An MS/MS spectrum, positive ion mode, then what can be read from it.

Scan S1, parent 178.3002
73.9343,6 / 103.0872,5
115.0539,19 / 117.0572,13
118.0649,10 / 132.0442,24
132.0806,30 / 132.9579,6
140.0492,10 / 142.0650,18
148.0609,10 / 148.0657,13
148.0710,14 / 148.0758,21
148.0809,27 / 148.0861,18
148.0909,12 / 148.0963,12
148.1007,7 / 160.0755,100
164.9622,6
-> No confident match or formula. tR 8.4 min.

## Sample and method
Source: Escherichia coli
Instrument: Orbitrap Fusion Lumos
Preparation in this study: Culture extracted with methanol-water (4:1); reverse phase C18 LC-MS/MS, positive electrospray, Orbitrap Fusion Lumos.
Extract: methanol-water (4:1)
Material: bacterial culture
Bile acid set: unconjugated (CD)
Strain: BL21(DE3)
Genotype: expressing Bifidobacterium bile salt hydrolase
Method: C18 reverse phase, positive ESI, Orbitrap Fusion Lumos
Treatment: untreated
Title: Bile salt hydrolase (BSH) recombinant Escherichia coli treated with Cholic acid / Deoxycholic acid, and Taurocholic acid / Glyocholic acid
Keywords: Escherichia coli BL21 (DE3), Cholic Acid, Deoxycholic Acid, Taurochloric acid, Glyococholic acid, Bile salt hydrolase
